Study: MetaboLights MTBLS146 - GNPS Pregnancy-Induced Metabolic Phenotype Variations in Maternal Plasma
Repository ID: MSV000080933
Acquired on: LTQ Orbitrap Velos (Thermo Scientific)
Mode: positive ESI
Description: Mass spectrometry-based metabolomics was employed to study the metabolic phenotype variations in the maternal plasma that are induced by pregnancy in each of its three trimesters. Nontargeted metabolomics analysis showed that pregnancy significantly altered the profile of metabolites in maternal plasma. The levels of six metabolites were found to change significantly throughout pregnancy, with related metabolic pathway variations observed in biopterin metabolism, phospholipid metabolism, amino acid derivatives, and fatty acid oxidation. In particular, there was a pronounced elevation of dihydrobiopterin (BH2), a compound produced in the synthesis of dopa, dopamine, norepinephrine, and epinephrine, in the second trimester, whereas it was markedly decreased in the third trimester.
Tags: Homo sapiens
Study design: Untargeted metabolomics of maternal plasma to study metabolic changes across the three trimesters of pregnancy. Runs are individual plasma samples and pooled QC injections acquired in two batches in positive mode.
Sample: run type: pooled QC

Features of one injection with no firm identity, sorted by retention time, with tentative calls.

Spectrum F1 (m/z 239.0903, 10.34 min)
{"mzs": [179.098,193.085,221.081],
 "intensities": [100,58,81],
 "ion": ["","C11H13O3+ (loss of CH2O2)","C12H13O4+ (loss of H2O)"]}
Call: Best ion formula, uncertain: C12H15O5+.
Candidates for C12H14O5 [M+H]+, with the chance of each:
- 0.18 4-(2,4-dimethoxyphenyl)-4-oxobutanoic acid, COc1ccc(C(=O)CCC(=O)O)c(OC)c1
- 0.03 4-(2,5-dimethoxyphenyl)-4-oxobutanoic acid, COc1ccc(OC)c(C(=O)CCC(=O)O)c1
- 0.79 none of these

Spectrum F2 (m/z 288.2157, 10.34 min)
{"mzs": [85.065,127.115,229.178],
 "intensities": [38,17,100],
 "ion": ["C5H9O+","","C13H25O3+ (loss of C2H5NO)"]}
Call: Best ion formula, uncertain: C15H30NO4+. A better scan would help confirm this.

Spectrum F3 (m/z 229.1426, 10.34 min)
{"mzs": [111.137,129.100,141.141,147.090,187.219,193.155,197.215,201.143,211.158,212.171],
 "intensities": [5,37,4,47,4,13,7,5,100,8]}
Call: Best ion formula, uncertain: C12H21O4+. A better scan would help confirm this. Much of the strong signal is not assigned to this ion.

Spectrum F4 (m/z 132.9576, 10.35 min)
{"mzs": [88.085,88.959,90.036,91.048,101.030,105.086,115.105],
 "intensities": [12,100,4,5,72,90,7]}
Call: Reads as inorganic or metal-containing ion. A better scan would help confirm this.

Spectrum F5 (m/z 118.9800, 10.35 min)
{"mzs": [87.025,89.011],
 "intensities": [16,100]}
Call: Reads as inorganic or metal-containing ion. A better scan would help confirm this.

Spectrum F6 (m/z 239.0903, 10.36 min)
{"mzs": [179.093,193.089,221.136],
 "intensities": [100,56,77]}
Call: Best ion formula, uncertain: C12H15O5+. A better scan would help confirm this. Much of the strong signal is not assigned to this ion.

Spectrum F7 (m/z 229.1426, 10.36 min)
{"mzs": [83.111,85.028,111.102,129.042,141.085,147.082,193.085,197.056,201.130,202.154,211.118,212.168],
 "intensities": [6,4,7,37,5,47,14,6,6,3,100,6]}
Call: Best ion formula, uncertain: C12H21O4+. A better scan would help confirm this. Much of the strong signal is not assigned to this ion.

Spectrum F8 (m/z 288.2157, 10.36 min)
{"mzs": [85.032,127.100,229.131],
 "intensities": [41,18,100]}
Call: Best ion formula, uncertain: C15H30NO4+. A better scan would help confirm this.
